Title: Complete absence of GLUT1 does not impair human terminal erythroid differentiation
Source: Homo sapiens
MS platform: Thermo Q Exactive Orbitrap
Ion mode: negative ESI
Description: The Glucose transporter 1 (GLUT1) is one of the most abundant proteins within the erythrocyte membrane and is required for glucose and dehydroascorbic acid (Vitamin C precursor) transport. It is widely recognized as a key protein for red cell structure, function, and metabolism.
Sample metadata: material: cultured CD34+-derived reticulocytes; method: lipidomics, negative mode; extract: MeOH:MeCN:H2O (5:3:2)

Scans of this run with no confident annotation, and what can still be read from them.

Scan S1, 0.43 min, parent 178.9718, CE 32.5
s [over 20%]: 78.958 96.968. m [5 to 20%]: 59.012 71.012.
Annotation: Probably not a sample metabolite as such: salt cluster ion, C2H5O6PNa-.

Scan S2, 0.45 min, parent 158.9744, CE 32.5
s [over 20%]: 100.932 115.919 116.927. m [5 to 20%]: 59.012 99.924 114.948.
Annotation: Likely inorganic or metal-containing ion.

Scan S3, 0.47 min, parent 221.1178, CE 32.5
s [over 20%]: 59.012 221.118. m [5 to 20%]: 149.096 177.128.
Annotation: Ion C13H17O3-, likely [M-H]- of C13H18O3; structure open.

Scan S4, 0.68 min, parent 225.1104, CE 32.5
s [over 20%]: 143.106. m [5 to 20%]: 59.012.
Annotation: Tentative composition C10H18NaO4-. Another ion of the same compound would help confirm this.
Peak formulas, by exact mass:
  143.106 = C8H15O2- (loss of C2H3NaO2)

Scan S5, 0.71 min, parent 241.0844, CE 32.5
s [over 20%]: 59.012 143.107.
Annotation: Neutral losses: H3PO4 to 143.107. Candidate ion formulas, none certain: C8H18O6P-, score 0.74. If right, neutral C8H19O6P, [M-H]-. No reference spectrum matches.

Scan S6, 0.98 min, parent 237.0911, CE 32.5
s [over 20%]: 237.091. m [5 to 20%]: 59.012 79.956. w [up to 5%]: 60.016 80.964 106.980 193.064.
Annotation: [M-H]- of C8H18N2O4S, probably 4-(2-Hydroxyethyl)-1-piperazineethanesulfonic acid, O=S(=O)(O)CCN1CCN(CCO)CC1.

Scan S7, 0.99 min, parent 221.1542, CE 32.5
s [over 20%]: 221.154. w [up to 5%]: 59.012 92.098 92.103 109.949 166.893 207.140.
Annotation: The ion is C14H21O2-. Possibly formed in the source.

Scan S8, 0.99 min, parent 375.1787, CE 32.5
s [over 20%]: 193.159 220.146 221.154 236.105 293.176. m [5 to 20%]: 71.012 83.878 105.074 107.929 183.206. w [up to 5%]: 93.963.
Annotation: No formula scored well. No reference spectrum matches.

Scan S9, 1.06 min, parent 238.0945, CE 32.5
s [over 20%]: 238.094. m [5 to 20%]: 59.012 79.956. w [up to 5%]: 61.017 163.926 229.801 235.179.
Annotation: Tentative composition C8H17N2O4S-. What was isolated is the M+1 isotope of that ion.

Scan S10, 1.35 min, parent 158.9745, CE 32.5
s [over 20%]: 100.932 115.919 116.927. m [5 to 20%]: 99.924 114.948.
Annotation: Likely inorganic or metal-containing ion.

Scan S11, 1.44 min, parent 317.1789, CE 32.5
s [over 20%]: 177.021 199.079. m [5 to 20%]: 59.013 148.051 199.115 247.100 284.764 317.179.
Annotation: Candidate ion formulas, none certain: C16H29O4S-, score 0.66. If right, neutral C16H30O4S, [M-H]-. Under C16H29O4S-: fragments: 247.100 C11H19O4S-, 199.115 C11H19OS-, 199.079 C10H15O2S-, 177.021 C6H9O4S-. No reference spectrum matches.

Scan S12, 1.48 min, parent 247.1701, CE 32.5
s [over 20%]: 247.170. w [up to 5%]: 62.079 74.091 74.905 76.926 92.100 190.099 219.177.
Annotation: Tentative composition C16H23O2-.

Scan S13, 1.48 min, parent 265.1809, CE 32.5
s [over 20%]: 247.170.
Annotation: Ion C16H25O3-, likely [M-H]- of C16H26O3; structure open.

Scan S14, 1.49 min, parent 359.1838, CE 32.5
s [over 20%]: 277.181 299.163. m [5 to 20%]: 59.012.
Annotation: Tentative composition C19H28NaO5-. Another ion of the same compound would help confirm this.
Peak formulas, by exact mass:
  299.163 = C19H23O3- (loss of H5NaO2)

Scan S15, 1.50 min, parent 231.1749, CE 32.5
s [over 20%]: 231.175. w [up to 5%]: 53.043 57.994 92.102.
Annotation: The ion is C16H23O-. Possibly formed in the source.

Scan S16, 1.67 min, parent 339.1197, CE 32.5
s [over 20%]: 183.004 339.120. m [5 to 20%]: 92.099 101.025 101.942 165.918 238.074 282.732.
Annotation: Tentative composition C15H19N2O7-. A better scan would help confirm this.
Peak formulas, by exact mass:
  339.120 = C15H19N2O7- (precursor)
  238.074 = C14H10N2O2-•
Ranked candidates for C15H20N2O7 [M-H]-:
  (2,4-dinitrophenyl) octyl carbonate, CCCCCCCCOC(=O)Oc1ccc([N+](=O)[O-])cc1[N+](=O)[O-]: 16%
  octyl 4-hydroxy-3,5-dinitrobenzoate, CCCCCCCCOC(=O)c1cc([N+](=O)[O-])c(O)c([N+](=O)[O-])c1: 3%
  not listed: 81%

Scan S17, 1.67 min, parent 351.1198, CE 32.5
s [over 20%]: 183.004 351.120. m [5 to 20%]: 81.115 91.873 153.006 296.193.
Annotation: Candidate ion formulas, none certain: C16H19N2O7-, score 0.77. If right, neutral C16H20N2O7, [M-H]-. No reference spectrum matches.

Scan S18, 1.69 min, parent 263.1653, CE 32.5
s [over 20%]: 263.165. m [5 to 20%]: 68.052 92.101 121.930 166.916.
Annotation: Tentative composition C16H23O3-. A better scan would help confirm this.

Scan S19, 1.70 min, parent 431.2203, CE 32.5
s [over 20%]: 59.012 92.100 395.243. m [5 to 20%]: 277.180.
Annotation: Tentative composition C22H36ClO6-.

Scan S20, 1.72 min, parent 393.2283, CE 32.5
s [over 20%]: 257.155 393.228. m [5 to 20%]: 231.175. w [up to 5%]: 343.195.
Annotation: Tentative composition C22H33O6-. A better scan would help confirm this.

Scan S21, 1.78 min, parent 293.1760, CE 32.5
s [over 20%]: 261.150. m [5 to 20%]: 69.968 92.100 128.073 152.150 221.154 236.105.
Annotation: The ion is C17H25O4-. A better scan would help confirm this.

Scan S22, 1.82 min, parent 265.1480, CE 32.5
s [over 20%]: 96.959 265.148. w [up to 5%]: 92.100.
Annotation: Ion C12H25O4S-, likely [M-H]- of C12H26O4S; structure open. Class: Organic sulfuric acids and derivatives. A better scan would help confirm this.
Peak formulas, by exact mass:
  265.148 = C12H25O4S- (precursor)
  96.959 = HO4S-
Ranked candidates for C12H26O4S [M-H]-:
  Dodecyl sulfate, CCCCCCCCCCCCOS(=O)(=O)O: 30%
  not listed: 70%

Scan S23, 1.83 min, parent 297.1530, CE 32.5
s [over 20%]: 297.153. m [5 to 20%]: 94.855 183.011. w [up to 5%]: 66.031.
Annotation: Tentative composition C16H25O3S-.

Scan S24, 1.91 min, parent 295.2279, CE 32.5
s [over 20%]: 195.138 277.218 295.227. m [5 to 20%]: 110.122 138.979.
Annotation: The ion is C18H31O3-.

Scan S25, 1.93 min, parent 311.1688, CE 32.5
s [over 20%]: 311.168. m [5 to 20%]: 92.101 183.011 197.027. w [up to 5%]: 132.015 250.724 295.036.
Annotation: Tentative composition C17H27O3S-.
Peak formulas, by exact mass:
  311.168 = C17H27O3S- (precursor)
  197.027 = C9H9O3S-
  183.011 = C8H7O3S-
Ranked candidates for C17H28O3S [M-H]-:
  4-undecylbenzenesulfonic acid, CCCCCCCCCCCc1ccc(S(=O)(=O)O)cc1: 16%
  not listed: 84%

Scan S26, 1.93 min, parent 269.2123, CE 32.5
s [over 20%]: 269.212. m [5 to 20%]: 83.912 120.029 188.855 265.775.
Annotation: Tentative composition C16H29O3-.

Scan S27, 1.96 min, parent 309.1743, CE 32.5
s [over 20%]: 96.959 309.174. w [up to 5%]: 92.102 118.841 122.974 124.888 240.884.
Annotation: Ion C14H29O5S-, likely [M-H]- of C14H30O5S; structure open. A better scan would help confirm this.
Peak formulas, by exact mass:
  309.174 = C14H29O5S- (precursor)
  122.974 = C2H3O4S-
  96.959 = HO4S-

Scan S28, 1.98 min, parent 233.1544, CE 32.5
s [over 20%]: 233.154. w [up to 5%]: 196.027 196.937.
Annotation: Tentative composition C15H21O2-. A better scan would help confirm this.

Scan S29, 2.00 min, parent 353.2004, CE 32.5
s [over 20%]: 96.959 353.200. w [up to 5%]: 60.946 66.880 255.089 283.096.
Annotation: Ion C16H33O6S-, likely [M-H]- of C16H34O6S; structure open. Class: Organic sulfuric acids and derivatives.
Peak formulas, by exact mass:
  353.200 = C16H33O6S- (precursor)
  255.089 = C9H19O6S- (loss of C7H14)
  96.959 = HO4S-
